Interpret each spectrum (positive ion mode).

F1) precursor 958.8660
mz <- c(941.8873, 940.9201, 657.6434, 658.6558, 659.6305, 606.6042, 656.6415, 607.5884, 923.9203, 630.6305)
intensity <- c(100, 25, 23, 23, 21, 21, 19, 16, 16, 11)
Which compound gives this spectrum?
Best ion formula, uncertain: C61H114NO6+. The selected precursor is its M+2 isotope peak. Retention time: 73.0 min.

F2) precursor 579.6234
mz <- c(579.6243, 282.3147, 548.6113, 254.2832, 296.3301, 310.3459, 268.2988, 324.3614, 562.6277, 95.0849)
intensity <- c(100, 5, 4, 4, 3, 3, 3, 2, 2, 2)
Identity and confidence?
Best ion formula, uncertain: C39H80NO+. The selected precursor is its M+1 isotope peak. Retention time: 72.6 min.

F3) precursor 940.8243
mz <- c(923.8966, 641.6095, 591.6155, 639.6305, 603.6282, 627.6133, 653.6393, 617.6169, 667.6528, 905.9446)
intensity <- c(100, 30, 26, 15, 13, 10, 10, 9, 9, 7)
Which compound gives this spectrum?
Best ion formula, uncertain: C60H110NO6+. This scan alone may not settle the call. Retention time: 72.2 min.

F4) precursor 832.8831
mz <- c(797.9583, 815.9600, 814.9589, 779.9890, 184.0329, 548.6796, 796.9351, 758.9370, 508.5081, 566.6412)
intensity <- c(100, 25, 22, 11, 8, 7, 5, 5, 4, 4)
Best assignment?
Best ion formula, uncertain: C56H114NO2+. This scan alone may not settle the call. Some main peaks are unassigned, so the spectrum may be mixed. Retention time: 73.0 min.

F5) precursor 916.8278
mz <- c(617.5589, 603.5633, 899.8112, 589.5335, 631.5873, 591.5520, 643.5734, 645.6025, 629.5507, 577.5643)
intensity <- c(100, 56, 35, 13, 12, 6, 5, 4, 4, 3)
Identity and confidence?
The ion is C58H110NO6+. Class: Glycerolipids. This scan alone may not settle the call. Retention time: 72.4 min.

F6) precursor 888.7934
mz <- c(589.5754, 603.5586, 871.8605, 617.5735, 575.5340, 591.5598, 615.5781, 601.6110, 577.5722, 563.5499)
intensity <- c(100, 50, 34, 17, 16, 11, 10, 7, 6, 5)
assignment <- c(NA, "C39H73NO3+•", NA, "C40H75NO3+•", NA, NA, NA, NA, NA, NA)
Best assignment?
Best ion formula, uncertain: C56H106NO6+. Retention time: 71.8 min.

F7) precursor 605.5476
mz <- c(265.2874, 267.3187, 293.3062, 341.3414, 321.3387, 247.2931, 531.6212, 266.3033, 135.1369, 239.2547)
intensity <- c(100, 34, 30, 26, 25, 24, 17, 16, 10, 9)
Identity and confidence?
Best ion formula, uncertain: C39H73O4+. Retention time: 72.8 min.

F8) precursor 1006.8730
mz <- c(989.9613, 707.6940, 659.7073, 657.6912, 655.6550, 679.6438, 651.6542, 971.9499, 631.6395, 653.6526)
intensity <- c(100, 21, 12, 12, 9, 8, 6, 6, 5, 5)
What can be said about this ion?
Best ion formula, uncertain: C65H116NO6+. This scan alone may not settle the call. Some main peaks are unassigned, so the spectrum may be mixed. Retention time: 72.7 min.

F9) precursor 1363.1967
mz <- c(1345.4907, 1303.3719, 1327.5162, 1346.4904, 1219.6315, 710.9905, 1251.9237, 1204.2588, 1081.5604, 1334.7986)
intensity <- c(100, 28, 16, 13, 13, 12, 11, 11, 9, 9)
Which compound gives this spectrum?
Best ion formula, uncertain: C94H156NO4+. This ion alone may not settle the call. Retention time: 72.9 min.

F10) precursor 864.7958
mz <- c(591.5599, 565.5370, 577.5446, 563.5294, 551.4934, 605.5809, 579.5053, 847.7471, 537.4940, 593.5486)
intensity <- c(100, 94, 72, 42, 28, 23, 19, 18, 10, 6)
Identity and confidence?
The ion is C54H106NO6+. This scan alone may not settle the call. Retention time: 72.4 min.

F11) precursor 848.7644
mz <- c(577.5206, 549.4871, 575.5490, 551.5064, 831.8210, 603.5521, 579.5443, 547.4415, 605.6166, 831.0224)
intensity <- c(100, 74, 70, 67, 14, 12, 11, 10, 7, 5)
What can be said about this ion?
The ion is C53H102NO6+. Retention time: 71.7 min.

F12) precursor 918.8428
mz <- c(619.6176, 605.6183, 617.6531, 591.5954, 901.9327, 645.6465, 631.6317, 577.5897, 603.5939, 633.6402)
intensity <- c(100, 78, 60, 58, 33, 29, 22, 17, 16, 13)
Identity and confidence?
The ion is C58H112NO6+. This scan alone may not settle the call. Retention time: 73.0 min.

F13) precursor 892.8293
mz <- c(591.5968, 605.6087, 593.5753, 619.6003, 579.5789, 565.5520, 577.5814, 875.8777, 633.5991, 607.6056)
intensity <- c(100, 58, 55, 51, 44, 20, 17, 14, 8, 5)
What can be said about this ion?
Best ion formula, uncertain: C56H110NO6+. Retention time: 73.1 min.

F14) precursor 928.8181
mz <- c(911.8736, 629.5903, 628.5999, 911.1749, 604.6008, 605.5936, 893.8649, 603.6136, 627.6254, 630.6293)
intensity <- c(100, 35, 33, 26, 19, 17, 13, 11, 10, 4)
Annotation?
Best ion formula, uncertain: C59H108NO6+. The selected precursor is its M+2 isotope peak. Retention time: 71.7 min.

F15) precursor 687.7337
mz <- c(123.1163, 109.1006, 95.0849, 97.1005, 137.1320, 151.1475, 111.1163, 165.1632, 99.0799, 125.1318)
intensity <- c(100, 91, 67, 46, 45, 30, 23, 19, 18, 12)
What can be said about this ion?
Formula candidates: C48H95O+ (88% of fragment height). The first would be C48H94O as [M+H]+. Under C48H95O+: main product ions: 165.1632 C12H21+, 151.1475 C11H19+, 137.1320 C10H17+, 125.1318 C9H17+, 123.1163 C9H15+, 111.1163 C8H15+, 109.1006 C8H13+, 99.0799 C6H11O+, 97.1005 C7H13+, 95.0849 C7H11+. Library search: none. Retention time: 72.6 min.

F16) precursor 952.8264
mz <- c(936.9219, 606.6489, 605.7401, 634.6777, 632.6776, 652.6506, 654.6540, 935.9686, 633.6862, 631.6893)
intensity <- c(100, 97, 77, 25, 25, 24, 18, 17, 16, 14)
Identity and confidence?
Best ion formula, uncertain: C61H110NO6+. Retention time: 72.3 min.

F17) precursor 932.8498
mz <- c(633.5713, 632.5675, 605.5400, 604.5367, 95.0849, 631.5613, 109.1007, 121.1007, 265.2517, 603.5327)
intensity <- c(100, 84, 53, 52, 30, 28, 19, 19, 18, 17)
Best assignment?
Best ion formula, uncertain: C59H112NO6+. The selected precursor is its M+2 isotope peak. Retention time: 72.8 min.

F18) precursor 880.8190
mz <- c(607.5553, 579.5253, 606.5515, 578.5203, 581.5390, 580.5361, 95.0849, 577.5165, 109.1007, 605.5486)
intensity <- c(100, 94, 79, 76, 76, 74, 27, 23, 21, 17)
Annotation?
Low-mass fragments fit 109.1007 C8H13+, 95.0849 C7H11+. Formula: undetermined. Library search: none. Retention time: 72.7 min.

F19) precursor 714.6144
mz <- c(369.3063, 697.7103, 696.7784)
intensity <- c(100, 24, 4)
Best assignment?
Best ion formula, uncertain: C49H80NO2+. This scan alone may not settle the call. Some main peaks are unassigned, so the spectrum may be mixed. Retention time: 72.4 min.

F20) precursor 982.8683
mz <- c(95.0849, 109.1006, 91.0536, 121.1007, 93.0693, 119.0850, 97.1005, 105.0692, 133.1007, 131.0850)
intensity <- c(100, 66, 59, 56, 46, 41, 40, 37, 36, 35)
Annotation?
Best ion formula, uncertain: C63H114NO6+. Retention time: 72.7 min.

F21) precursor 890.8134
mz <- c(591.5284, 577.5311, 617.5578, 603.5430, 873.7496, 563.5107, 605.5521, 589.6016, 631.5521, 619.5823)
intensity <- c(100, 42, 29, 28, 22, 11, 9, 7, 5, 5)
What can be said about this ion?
The ion is C56H108NO6+. Some main peaks are unassigned, so the spectrum may be mixed. Retention time: 72.3 min.

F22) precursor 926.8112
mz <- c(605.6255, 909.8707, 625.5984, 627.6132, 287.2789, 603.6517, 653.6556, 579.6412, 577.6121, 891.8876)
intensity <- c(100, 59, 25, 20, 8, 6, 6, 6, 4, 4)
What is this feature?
Best ion formula, uncertain: C59H108NO6+. Retention time: 72.1 min.

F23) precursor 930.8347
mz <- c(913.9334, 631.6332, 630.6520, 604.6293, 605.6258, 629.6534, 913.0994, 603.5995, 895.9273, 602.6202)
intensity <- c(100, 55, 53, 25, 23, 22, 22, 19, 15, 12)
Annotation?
Best ion formula, uncertain: C59H110NO6+. The selected precursor is its M+2 isotope peak. Retention time: 72.3 min.

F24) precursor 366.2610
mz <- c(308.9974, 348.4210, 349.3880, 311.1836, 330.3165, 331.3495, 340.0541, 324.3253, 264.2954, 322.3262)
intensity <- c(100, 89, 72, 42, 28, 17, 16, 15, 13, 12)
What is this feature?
Best ion formula, uncertain: C21H36NO4+. This scan alone may not settle the call. Some main peaks are unassigned, so the spectrum may be mixed. Retention time: 72.9 min.

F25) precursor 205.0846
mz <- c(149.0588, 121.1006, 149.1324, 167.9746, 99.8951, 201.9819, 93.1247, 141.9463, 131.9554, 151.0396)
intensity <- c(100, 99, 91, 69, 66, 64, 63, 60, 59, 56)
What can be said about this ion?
Best ion formula, uncertain: C12H13O3+. Retention time: 71.7 min.

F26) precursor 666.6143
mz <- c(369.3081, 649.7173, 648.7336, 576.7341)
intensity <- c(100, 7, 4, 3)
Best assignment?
The ion is C45H80NO2+. This scan alone may not settle the call. Some main peaks are unassigned, so the spectrum may be mixed. Retention time: 73.2 min.

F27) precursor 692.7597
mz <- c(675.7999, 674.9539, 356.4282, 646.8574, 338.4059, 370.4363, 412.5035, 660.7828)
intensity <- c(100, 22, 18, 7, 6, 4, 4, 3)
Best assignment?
Reads as inorganic or metal-containing ion. This scan alone may not settle the call. Retention time: 73.0 min.

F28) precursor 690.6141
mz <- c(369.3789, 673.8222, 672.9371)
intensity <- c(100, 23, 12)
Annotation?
Best ion formula, uncertain: C47H80NO2+. This scan alone may not settle the call. Some main peaks are unassigned, so the spectrum may be mixed. Retention time: 72.8 min.

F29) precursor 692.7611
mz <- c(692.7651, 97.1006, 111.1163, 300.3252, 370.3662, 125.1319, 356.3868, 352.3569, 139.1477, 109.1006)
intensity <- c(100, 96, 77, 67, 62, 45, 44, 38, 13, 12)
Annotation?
Reads as inorganic or metal-containing ion. This scan alone may not settle the call. Retention time: 72.0 min.

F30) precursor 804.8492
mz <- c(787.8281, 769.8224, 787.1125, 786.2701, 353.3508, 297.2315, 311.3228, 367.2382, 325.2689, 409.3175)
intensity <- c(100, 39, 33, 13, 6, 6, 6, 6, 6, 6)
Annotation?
Best ion formula, uncertain: C54H110NO2+. This scan alone may not settle the call. Retention time: 72.5 min.

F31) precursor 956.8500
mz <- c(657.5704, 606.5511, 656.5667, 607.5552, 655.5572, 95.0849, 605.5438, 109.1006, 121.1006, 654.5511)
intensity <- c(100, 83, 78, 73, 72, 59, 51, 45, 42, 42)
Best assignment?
The ion is C61H112NO6+. The selected precursor is its M+2 isotope peak. Retention time: 72.5 min.

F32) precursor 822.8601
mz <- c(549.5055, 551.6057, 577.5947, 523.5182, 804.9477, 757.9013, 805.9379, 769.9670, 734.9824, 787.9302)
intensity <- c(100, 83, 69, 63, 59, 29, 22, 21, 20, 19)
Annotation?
Best ion formula, uncertain: C54H112NO3+. This ion alone may not settle the call. Some main peaks are unassigned, so the spectrum may be mixed. Retention time: 72.4 min.

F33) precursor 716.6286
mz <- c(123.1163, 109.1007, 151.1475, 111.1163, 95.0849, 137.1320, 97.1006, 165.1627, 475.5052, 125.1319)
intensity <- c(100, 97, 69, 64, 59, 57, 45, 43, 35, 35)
assignment <- c("C9H15+", "C8H13+", "C11H19+", "C8H15+", "C7H11+", "C10H17+", "C7H13+", "C12H21+", NA, "C9H17+")
What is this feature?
Best ion formula, uncertain: C49H82NO2+. This scan alone may not settle the call. Retention time: 73.0 min.

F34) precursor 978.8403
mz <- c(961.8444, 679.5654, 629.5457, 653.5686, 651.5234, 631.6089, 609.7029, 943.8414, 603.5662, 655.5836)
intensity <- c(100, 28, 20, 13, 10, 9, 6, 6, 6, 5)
assignment <- c("C63H111NO5+•", "C45H75O4+", "C41H73O4+", "C40H77O6+", NA, NA, NA, NA, "C40H75O3+", "C40H79O6+")
Best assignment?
Best ion formula, uncertain: C63H112NO6+. Retention time: 71.9 min.

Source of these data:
Organism: Homo sapiens
Instrument: LTQ Orbitrap Velos
Material: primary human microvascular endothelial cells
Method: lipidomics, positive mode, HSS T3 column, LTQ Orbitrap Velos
Time: 48 h
Treatment: icMERS-CoV infection
Extract: MPLEx chloroform phase (lipids)
Title: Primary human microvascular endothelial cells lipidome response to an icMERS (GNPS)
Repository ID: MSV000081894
